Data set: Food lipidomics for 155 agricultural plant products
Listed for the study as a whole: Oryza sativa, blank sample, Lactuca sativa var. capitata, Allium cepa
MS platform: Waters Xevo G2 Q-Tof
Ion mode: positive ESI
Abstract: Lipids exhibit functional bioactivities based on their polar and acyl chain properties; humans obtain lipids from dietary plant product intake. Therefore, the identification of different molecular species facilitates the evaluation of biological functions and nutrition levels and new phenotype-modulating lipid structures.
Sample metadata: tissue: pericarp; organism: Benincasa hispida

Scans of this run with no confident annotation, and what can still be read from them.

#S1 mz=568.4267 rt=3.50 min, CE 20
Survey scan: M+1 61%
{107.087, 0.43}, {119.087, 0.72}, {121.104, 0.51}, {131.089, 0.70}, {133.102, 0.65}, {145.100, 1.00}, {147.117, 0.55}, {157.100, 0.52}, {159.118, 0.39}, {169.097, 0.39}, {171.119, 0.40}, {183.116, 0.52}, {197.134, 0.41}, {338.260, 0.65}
Low-mass fragments fit 133.102 C10H13+, 107.087 C8H11+.

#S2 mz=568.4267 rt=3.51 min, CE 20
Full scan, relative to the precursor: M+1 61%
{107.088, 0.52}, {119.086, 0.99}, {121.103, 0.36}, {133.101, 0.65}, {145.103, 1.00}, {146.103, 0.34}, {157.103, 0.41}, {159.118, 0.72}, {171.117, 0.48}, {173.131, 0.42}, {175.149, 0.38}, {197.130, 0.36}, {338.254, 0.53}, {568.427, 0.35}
No annotation.

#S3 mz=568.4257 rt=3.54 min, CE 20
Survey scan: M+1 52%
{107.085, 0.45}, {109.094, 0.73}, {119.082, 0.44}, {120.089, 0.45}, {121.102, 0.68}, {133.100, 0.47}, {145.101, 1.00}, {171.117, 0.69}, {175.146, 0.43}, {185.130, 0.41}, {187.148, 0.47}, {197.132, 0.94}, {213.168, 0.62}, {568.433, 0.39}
Low-mass fragments fit 121.102 C9H13+.

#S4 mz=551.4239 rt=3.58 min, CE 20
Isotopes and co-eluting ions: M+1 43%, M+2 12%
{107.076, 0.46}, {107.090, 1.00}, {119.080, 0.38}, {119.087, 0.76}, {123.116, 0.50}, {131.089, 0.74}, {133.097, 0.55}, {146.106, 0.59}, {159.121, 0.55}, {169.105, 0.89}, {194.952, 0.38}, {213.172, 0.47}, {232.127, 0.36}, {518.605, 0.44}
Tentative composition C40H55O+. Some main peaks are unassigned, so the spectrum may be mixed.

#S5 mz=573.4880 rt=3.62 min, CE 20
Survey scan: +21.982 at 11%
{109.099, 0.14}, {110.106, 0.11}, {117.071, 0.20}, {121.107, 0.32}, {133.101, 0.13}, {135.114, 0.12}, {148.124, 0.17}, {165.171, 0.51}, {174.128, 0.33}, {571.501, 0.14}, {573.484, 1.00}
Tentative composition C37H65O4+. This scan alone may not settle the call.

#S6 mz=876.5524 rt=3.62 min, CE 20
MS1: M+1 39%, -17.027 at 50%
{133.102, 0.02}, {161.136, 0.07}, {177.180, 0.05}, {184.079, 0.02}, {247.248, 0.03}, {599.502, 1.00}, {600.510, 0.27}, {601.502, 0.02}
Tentative composition C45H83NO13P+. Class: Glycerophospholipids.

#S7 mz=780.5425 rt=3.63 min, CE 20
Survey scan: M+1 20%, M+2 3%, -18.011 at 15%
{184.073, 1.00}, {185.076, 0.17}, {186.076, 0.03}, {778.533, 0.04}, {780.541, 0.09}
Probably PC 36:6, C44H76NO8P, as [M+H]+. The selected precursor is its M+2 isotope peak.

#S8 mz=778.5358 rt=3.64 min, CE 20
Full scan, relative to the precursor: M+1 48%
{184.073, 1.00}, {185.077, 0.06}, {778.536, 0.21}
C44H77NO8P+; most likely C44H76NO8P as [M+H]+. No structure assigned. Class: Glycerophospholipids.
Fragment ions: m/z 184.073 C5H15NO4P+; m/z 778.536 C44H77NO8P+ precursor

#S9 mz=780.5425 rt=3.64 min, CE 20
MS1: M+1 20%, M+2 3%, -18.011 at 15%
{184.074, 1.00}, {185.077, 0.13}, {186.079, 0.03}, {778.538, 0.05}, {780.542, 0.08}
Probably PC 36:6, C44H76NO8P, as [M+H]+. The selected precursor is its M+2 isotope peak.

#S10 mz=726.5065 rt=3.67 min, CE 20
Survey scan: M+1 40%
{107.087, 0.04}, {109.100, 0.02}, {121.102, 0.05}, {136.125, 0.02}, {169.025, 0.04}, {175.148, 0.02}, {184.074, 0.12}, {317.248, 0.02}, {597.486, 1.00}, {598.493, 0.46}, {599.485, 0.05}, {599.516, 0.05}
The ion is C40H73NO8P+.

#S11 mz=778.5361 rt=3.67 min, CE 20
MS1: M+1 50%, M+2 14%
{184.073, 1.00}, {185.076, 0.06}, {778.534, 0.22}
C44H77NO8P+; most likely C44H76NO8P as [M+H]+. No structure assigned. Class: Glycerophospholipids.
Fragment ions: m/z 184.073 C5H15NO4P+; m/z 778.534 C44H77NO8P+ precursor

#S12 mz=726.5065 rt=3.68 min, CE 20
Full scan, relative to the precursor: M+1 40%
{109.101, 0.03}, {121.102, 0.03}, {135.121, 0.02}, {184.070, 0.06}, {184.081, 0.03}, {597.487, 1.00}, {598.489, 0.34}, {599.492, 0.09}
Tentatively CCC=CCC=CCC=CCCCCCCCC(=O)OC(COC(=O)CCCCCCCC=CCC=CCCCCC)COP(=O)(O)OC or a related isomer (C40H69O8P, [M+NH4]+). Class: Glycerophospholipids.
Chance of each structure for C40H69O8P [M+NH4]+: CCC=CCC=CCC=CCCCCCCCC(=O)OC(COC(=O)CCCCCCCC=CCC=CCCCCC)COP(=O)(O)OC 65%; CCC=CCC=CCC=CCCCCCCCCCC(=O)OC(COC(=O)CCCCCCCC=CCC=CCCC)COP(=O)(O)OC 3%; none of these 32%

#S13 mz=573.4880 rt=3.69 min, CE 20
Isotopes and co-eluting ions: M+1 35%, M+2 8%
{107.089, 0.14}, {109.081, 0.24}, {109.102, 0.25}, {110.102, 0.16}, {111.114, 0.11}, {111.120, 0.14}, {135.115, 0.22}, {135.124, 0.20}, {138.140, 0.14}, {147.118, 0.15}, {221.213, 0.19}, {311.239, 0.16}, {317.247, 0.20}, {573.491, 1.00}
Tentative composition C37H65O4+. This scan alone may not settle the call.

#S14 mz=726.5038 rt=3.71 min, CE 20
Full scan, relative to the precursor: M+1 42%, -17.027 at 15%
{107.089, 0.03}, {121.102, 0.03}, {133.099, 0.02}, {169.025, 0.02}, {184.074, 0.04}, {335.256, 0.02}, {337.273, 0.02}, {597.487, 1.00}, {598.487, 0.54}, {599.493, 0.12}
Tentatively CCC=CCC=CCC=CCCCCCCCC(=O)OC(COC(=O)CCCCCCCC=CCC=CCCCCC)COP(=O)(O)OC or a related isomer (C40H69O8P, [M+NH4]+). Class: Glycerophospholipids.
Chance of each structure for C40H69O8P [M+NH4]+: CCC=CCC=CCC=CCCCCCCCC(=O)OC(COC(=O)CCCCCCCC=CCC=CCCCCC)COP(=O)(O)OC 66%; CCC=CCC=CCC=CCCCCCCCCCC(=O)OC(COC(=O)CCCCCCCC=CCC=CCCC)COP(=O)(O)OC 3%; none of these 31%

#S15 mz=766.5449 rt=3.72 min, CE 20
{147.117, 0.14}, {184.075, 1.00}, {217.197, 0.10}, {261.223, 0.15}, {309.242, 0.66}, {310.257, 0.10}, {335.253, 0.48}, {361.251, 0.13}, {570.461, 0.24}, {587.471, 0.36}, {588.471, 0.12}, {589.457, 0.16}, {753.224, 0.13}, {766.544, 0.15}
Tentative composition C43H77NO8P+. The call may need more than this one scan.
Fragment ions: m/z 147.117 C11H15+; m/z 217.197 C16H25+; m/z 261.223 C18H29O+; m/z 309.242 C19H33O3+; m/z 766.544 C43H77NO8P+ precursor

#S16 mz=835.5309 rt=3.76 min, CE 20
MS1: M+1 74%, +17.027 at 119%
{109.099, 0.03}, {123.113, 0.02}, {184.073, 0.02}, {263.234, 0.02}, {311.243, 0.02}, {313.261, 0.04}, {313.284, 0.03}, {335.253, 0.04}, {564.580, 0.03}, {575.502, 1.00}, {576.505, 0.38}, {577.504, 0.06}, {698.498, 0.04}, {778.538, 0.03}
A weak lead: PI 34:2, C43H79O13P, [M+H]+.
Fragment ions: m/z 575.502 C37H67O4+

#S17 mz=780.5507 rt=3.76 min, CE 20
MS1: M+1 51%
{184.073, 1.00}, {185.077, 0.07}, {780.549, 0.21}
C44H79NO8P+; most likely C44H78NO8P as [M+H]+. No structure assigned. Class: Glycerophospholipids. This scan alone may not settle the call.
Fragment ions: m/z 184.073 C5H15NO4P+; m/z 780.549 C44H79NO8P+ precursor

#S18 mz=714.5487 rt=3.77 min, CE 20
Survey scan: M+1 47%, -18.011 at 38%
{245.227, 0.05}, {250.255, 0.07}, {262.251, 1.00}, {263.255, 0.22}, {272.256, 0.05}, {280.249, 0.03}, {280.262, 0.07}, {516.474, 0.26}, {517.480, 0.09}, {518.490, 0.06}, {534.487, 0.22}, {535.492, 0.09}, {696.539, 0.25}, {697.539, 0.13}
A weak lead: HexCer 34:2;O3, C40H75NO9, [M+H]+.
Fragment ions: m/z 245.227 C18H29+; m/z 250.255 C17H32N+; m/z 262.251 C18H32N+; m/z 272.256 C16H34NO2+; m/z 280.262 C18H34NO+; m/z 516.474 C34H62NO2+ (loss of C6H14O7); m/z 518.490 C34H64NO2+ (loss of C6H12O7); m/z 534.487 C34H64NO3+ (loss of C6H12O6); m/z 696.539 C40H74NO8+ (loss of H2O)

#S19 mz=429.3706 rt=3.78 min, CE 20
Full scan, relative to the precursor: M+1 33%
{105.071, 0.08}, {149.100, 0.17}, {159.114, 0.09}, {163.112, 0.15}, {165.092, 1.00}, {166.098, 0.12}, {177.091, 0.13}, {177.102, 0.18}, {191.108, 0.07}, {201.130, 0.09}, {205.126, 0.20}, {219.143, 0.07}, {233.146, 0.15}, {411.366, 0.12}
Tentative composition C29H49O2+.
Fragment ions: m/z 105.071 C8H9+; m/z 163.112 C11H15O+; m/z 165.092 C10H13O2+; m/z 177.091 C11H13O2+; m/z 191.108 C12H15O2+; m/z 411.366 C29H47O+ (loss of H2O)

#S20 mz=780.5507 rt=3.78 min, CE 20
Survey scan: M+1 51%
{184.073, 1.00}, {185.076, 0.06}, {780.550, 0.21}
C44H79NO8P+; most likely C44H78NO8P as [M+H]+. No structure assigned. Class: Glycerophospholipids. This scan alone may not settle the call.
Fragment ions: m/z 184.073 C5H15NO4P+; m/z 780.550 C44H79NO8P+ precursor

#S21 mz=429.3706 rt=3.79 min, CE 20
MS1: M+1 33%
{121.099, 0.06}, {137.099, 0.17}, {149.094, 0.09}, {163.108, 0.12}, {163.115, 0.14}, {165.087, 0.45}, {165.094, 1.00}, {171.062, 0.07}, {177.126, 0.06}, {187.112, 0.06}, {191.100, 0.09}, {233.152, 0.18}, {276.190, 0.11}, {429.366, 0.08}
Tentative composition C29H49O2+. This scan alone may not settle the call. Some main peaks are unassigned, so the spectrum may be mixed.

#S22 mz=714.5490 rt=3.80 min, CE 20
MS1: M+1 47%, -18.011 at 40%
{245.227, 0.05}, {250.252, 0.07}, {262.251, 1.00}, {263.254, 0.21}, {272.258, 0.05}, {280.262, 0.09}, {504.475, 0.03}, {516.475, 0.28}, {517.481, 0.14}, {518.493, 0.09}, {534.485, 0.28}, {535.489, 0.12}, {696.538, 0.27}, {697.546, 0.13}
A weak lead: HexCer 34:2;O3, C40H75NO9, [M+H]+.
Fragment ions: m/z 245.227 C18H29+; m/z 250.252 C17H32N+; m/z 262.251 C18H32N+; m/z 272.258 C16H34NO2+; m/z 280.262 C18H34NO+; m/z 516.475 C34H62NO2+ (loss of C6H14O7); m/z 518.493 C34H64NO2+ (loss of C6H12O7); m/z 534.485 C34H64NO3+ (loss of C6H12O6); m/z 696.538 C40H74NO8+ (loss of H2O)

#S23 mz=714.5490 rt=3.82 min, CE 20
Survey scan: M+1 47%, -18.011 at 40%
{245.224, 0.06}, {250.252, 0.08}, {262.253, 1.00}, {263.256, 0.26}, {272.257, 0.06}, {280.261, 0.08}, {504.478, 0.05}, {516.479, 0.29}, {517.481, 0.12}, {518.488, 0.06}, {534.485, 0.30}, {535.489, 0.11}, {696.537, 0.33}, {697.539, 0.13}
A weak lead: HexCer 34:2;O3, C40H75NO9, [M+H]+.
Fragment ions: m/z 245.224 C18H29+; m/z 250.252 C17H32N+; m/z 262.253 C18H32N+; m/z 272.257 C16H34NO2+; m/z 280.261 C18H34NO+; m/z 504.478 C33H62NO2+; m/z 516.479 C34H62NO2+ (loss of C6H14O7); m/z 518.488 C34H64NO2+ (loss of C6H12O7); m/z 534.485 C34H64NO3+ (loss of C6H12O6); m/z 696.537 C40H74NO8+ (loss of H2O)

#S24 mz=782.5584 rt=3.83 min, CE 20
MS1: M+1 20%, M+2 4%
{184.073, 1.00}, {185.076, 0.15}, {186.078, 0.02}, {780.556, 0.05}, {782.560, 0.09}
Probably PC 36:5, C44H78NO8P, as [M+H]+. The selected precursor is its M+2 isotope peak.

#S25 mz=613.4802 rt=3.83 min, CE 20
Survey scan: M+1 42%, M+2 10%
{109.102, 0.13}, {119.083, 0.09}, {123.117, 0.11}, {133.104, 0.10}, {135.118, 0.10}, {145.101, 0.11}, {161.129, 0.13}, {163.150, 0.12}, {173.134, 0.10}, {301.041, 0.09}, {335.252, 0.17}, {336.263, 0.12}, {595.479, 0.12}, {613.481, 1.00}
The ion is C39H65O5+. This scan alone may not settle the call.

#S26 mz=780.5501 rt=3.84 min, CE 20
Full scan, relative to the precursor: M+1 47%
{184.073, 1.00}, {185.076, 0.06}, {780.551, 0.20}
C44H79NO8P+; most likely C44H78NO8P as [M+H]+. No structure assigned. Class: Glycerophospholipids. This scan alone may not settle the call.
Fragment ions: m/z 184.073 C5H15NO4P+; m/z 780.551 C44H79NO8P+ precursor

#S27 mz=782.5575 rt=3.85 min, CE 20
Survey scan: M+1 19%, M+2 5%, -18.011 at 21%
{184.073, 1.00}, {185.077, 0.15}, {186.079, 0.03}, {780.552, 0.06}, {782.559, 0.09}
Probably PC 36:5, C44H78NO8P, as [M+H]+. The selected precursor is its M+2 isotope peak.

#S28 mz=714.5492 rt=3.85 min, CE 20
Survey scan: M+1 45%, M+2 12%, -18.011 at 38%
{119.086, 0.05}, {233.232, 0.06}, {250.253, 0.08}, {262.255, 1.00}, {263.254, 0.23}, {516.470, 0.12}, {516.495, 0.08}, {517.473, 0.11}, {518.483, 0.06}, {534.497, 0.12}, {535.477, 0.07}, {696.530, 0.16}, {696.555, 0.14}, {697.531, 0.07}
C40H76NO9+; most likely C40H75NO9 as [M+H]+. No structure assigned. Class: Sphingolipids.
Fragment ions: m/z 119.086 C9H11+; m/z 250.253 C17H32N+; m/z 262.255 C18H32N+; m/z 516.495 C31H66NO4+ (loss of C9H10O5); m/z 517.473 C38H61+ (loss of C2H15NO9); m/z 535.477 C34H63O4+ (loss of C6H13NO5)

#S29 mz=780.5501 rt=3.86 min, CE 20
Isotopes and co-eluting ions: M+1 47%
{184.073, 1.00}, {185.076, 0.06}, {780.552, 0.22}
C44H79NO8P+; most likely C44H78NO8P as [M+H]+. No structure assigned. Class: Glycerophospholipids. This scan alone may not settle the call.
Fragment ions: m/z 184.073 C5H15NO4P+; m/z 780.552 C44H79NO8P+ precursor
